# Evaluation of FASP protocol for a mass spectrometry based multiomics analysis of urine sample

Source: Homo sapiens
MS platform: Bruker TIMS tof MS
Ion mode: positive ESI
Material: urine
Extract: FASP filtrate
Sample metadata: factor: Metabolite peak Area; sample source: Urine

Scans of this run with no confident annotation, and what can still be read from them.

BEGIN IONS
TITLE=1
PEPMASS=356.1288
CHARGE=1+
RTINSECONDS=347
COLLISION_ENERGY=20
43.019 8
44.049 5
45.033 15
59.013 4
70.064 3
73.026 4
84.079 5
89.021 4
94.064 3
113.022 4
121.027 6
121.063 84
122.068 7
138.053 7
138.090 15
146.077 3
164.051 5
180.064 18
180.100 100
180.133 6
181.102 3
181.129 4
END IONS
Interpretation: Best ion formula, uncertain: C16H22NO8+. This scan alone may not settle the call. Estimated probability 0.80.
Fragment ions: 43.019 C2H3O+; 44.049 C2H6N+; 45.033 C2H5O+; 59.013 C2H3O2+; 84.079 C5H10N+; 121.027 C7H5O2+; 121.063 C8H9O+; 138.053 C7H8NO2+; 138.090 C8H12NO+; 180.064 C9H10NO3+; 180.100 C10H14NO2+

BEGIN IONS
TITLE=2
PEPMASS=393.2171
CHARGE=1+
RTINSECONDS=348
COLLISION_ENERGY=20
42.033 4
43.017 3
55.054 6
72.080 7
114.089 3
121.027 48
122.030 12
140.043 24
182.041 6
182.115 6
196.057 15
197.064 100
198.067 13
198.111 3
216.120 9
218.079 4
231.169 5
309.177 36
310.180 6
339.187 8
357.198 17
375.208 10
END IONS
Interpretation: Neutral losses: 2 H2O to 357.198. Low-mass fragments fit 72.080 C4H10N+, 55.054 C4H7+.

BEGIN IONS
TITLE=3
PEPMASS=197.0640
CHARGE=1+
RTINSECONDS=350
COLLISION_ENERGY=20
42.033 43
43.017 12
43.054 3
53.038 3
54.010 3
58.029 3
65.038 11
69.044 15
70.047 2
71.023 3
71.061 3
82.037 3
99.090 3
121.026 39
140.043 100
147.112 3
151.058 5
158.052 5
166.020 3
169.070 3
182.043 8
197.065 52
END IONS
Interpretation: The ion is C9H10NO4+. The selected precursor is its M+1 isotope peak.

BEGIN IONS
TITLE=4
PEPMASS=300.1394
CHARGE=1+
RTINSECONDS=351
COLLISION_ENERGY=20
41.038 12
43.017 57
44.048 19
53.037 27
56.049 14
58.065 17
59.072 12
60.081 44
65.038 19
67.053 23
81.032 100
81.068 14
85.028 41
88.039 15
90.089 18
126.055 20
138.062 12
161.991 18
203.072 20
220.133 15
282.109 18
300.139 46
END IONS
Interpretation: Low-mass fragments fit 90.089 C4H12NO+, 88.039 C3H6NO2+, 60.081 C3H10N+, 58.065 C3H8N+, 56.049 C3H6N+, 44.048 C2H6N+, 43.017 C2H3O+, 41.038 C3H5+. Ranked ion formulas (unconfirmed): C14H22NO6+, score 0.16.

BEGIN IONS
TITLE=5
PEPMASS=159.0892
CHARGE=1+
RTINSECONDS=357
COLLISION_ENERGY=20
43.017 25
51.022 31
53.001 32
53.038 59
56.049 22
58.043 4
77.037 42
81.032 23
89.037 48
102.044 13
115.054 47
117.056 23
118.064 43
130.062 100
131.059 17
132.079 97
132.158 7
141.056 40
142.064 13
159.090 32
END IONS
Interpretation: Best ion formula, uncertain: C10H11N2+. Estimated probability 0.63.
Fragment ions: 51.022 C4H3+; 53.038 C4H5+; 56.049 C3H6N+; 77.037 C6H5+ loss of C4H6N2; 89.037 C7H5+ loss of C3H6N2; 115.054 C9H7+ loss of CH4N2; 118.064 C8H8N+ loss of C2H3N; 131.059 C8H7N2+ loss of C2H4; 132.079 C9H10N+ loss of HCN; 142.064 C10H8N+ loss of NH3; 159.090 precursor
Chance of each structure for C10H10N2 [M+H]+: 1,5-Naphthalenediamine, Nc1cccc2c(N)cccc12: 0.30; not listed: 0.70

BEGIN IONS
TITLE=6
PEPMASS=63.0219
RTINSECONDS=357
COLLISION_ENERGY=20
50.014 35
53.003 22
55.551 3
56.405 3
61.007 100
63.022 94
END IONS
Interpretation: The ion is C5H3+. Possibly formed in the source.

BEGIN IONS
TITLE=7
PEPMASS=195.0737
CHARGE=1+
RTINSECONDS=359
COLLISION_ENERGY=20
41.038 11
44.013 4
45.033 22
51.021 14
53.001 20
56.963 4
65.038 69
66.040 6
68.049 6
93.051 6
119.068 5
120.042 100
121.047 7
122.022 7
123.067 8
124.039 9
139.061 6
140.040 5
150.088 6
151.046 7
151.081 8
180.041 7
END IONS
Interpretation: [M+H]+ of C9H10N2O3; best candidate, uncertain: 4-Aminohippuric acid, Nc1ccc(C(=O)NCC(=O)O)cc1. Estimated probability 0.61.
Fragment ions: 41.038 C3H5+; 44.013 CH2NO+; 45.033 C2H5O+; 51.021 C4H3+; 53.001 C3HO+; 65.038 C5H5+; 68.049 C4H6N+; 120.042 C7H6NO+ loss of C2H5NO2; 122.022 C6H4NO2+ loss of C3H7NO; 124.039 C6H6NO2+ loss of C3H5NO
Chance of each structure for C9H10N2O3 [M+H]+: 4-Aminohippuric acid, Nc1ccc(C(=O)NCC(=O)O)cc1: 0.61; not listed: 0.39

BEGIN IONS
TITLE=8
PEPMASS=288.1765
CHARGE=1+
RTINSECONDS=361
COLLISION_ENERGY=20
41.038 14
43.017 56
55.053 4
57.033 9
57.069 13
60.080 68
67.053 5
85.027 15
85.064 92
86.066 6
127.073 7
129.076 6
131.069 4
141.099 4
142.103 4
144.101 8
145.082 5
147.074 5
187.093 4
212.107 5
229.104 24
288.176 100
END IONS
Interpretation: Best ion formula, uncertain: C14H26NO5+. Estimated probability 0.75.
Fragment ions: 41.038 C3H5+; 43.017 C2H3O+; 55.053 C4H7+; 57.033 C3H5O+; 57.069 C4H9+; 60.080 C3H10N+; 67.053 C5H7+; 85.027 C4H5O2+; 85.064 C5H9O+; 131.069 C6H11O3+; 144.101 C7H14NO2+; 229.104 C11H17O5+ loss of C3H9N; 288.176 precursor

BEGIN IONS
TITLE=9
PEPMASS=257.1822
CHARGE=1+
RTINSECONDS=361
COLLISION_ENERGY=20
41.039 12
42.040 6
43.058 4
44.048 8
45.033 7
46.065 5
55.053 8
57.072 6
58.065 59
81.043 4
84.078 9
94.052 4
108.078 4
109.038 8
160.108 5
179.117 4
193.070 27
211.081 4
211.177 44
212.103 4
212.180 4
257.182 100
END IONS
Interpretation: Best ion formula, uncertain: C13H25N2O3+. This scan alone may not settle the call. Estimated probability 0.86.
Fragment ions: 41.039 C3H5+; 44.048 C2H6N+; 45.033 C2H5O+; 46.065 C2H8N+; 55.053 C4H7+; 58.065 C3H8N+; 81.043 C4H5N2+; 109.038 C5H5N2O+; 179.117 C10H15N2O+ loss of C3H10O2; 211.177 C12H23N2O+ loss of CH2O2; 257.182 precursor

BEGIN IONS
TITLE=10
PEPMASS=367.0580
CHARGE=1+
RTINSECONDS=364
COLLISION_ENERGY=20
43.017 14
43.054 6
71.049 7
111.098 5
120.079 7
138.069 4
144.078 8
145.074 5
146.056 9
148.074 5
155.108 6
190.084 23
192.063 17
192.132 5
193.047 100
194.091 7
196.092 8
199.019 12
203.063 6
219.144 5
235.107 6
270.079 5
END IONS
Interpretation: Low-mass fragments fit 155.108 C9H15O2+, 43.054 C3H7+, 43.017 C2H3O+.

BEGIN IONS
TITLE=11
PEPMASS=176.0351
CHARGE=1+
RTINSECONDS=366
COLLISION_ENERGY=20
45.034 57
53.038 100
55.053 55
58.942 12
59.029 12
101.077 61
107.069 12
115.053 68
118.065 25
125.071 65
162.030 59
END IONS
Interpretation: Low-mass fragments fit 55.053 C4H7+.

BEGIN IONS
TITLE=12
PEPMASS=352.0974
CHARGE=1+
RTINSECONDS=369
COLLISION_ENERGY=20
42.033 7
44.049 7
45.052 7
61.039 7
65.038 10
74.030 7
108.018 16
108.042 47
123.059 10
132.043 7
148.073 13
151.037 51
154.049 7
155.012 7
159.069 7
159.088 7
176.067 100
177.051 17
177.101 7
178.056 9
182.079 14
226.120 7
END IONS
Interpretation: Neutral losses: C6H8O6 to 176.067. Low-mass fragments fit 44.049 C2H6N+, 42.033 C2H4N+. Ranked ion formulas (unconfirmed): C12H22N3O5S2+, score 0.24; C11H18N3O10+, score 0.24; C15H18N3O5S+, score 0.09.

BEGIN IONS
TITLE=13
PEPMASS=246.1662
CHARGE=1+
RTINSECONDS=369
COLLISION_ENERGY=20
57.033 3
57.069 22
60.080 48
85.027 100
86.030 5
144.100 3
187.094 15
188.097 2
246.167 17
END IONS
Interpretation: The ion is C12H24NO4+. This scan alone may not settle the call. Estimated probability 0.93.
Fragment ions: 57.069 C4H9+; 60.080 C3H10N+; 85.027 C4H5O2+; 187.094 C9H15O4+ loss of C3H9N; 246.167 precursor

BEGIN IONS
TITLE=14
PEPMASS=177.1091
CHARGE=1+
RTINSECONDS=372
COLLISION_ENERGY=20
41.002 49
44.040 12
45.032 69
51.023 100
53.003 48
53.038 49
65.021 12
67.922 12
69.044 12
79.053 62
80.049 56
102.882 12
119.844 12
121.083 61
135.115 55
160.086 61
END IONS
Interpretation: Best ion formula, uncertain: C8H17O4+. Possibly formed in the source. Estimated probability 0.90.
Fragment ions: 41.002 C2HO+; 45.032 C2H5O+; 51.023 C4H3+; 53.003 C3HO+; 53.038 C4H5+; 79.053 C6H7+ loss of C2H10O4

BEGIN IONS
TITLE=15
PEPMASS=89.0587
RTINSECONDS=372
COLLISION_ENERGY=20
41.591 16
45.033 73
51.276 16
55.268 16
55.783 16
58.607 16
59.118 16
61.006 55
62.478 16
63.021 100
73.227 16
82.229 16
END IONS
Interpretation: Best ion formula, uncertain: C4H9O2+. Possibly formed in the source. Some main peaks are unassigned, so the spectrum may be mixed.

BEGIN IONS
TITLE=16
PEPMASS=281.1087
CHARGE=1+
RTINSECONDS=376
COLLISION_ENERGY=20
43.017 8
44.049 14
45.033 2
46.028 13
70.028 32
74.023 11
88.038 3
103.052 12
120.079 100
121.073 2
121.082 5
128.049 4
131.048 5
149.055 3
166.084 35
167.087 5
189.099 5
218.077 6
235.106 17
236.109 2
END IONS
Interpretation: [M+H]+ of C13H16N2O5; best candidate, uncertain: beta-aspartyl-phenylalanine, NC(CC(=O)NC(Cc1ccccc1)C(=O)O)C(=O)O. Estimated probability 0.59.
Fragment ions: 43.017 C2H3O+; 44.049 C2H6N+; 46.028 CH4NO+; 70.028 C3H4NO+; 74.023 C2H4NO2+; 103.052 C8H7+; 120.079 C8H10N+; 131.048 C9H7O+; 166.084 C9H12NO2+; 235.106 C12H15N2O3+ loss of CH2O2
Chance of each structure for C13H16N2O5 [M+H]+: beta-aspartyl-phenylalanine, NC(CC(=O)NC(Cc1ccccc1)C(=O)O)C(=O)O: 0.59; Asp-Phe, NC(CC(=O)O)C(=O)NC(Cc1ccccc1)C(=O)O: 0.05; not listed: 0.36

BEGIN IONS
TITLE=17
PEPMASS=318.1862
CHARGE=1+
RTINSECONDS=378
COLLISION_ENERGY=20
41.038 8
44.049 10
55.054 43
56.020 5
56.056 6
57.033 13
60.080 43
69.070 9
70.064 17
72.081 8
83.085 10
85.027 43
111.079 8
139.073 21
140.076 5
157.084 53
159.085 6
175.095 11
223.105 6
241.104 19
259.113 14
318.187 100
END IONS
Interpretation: Probably CAR 8:1;O2, C15H27NO6, as [M+H]+. Estimated probability 0.83.
Fragment ions: 41.038 C3H5+; 44.049 C2H6N+; 55.054 C4H7+; 57.033 C3H5O+; 60.080 C3H10N+; 69.070 C5H9+; 70.064 C4H8N+; 72.081 C4H10N+; 83.085 C6H11+; 85.027 C4H5O2+; 111.079 C7H11O+; 139.073 C8H11O2+; 157.084 C8H13O3+; 175.095 C8H15O4+; 241.104 C12H17O5+ loss of C3H11NO; 318.187 precursor

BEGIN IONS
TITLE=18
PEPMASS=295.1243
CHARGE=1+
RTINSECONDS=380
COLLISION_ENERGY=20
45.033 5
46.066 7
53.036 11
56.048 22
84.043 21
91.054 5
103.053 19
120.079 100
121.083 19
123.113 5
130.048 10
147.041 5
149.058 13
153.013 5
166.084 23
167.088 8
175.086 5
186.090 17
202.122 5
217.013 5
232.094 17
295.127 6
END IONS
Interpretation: [M+H]+ of C14H18N2O5; best candidate, uncertain: Glutamylphenylalanine, NC(CCC(=O)NC(Cc1ccccc1)C(=O)O)C(=O)O. Likely class: Carboxylic acids and derivatives. Estimated probability 0.61.
Fragment ions: 45.033 C2H5O+; 46.066 C2H8N+; 56.048 C3H6N+; 84.043 C4H6NO+; 91.054 C7H7+; 103.053 C8H7+; 120.079 C8H10N+; 130.048 C5H8NO3+; 147.041 C4H7N2O4+; 149.058 C9H9O2+; 166.084 C9H12NO2+; 175.086 C10H11N2O+; 186.090 C12H12NO+; 202.122 C13H16NO+ loss of CH3NO4; 232.094 C13H14NO3+ loss of CH5NO2; 295.127 precursor
Chance of each structure for C14H18N2O5 [M+H]+: Glutamylphenylalanine, NC(CCC(=O)NC(Cc1ccccc1)C(=O)O)C(=O)O: 0.61; not listed: 0.39

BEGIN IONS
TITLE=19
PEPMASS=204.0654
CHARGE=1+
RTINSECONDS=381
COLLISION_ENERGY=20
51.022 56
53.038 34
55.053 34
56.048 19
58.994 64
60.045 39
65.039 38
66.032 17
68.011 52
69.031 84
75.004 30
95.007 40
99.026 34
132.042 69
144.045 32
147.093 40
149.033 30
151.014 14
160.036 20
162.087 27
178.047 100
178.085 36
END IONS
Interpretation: Neutral losses: C2H4O2 to 144.045. Low-mass fragments fit 68.011 C3H2NO+, 60.045 C2H6NO+, 56.048 C3H6N+, 55.053 C4H7+. Ranked ion formulas (unconfirmed): C11H10NO3+, score 0.34.

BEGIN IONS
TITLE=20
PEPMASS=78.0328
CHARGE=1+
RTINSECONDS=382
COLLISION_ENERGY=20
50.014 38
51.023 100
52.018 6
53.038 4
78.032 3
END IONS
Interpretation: Best ion formula, uncertain: C5H4N+. Estimated probability 0.77.
Fragment ions: 51.023 C4H3+ loss of HCN; 78.032 precursor

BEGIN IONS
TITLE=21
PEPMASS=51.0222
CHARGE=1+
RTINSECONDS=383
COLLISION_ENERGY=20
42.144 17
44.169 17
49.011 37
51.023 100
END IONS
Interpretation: The ion is C4H3+. Possibly formed in the source.

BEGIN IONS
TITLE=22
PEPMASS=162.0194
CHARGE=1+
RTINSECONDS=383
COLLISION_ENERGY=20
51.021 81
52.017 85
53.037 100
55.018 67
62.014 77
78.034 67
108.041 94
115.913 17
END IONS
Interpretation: Low-mass fragments fit 52.017 C3H2N+.
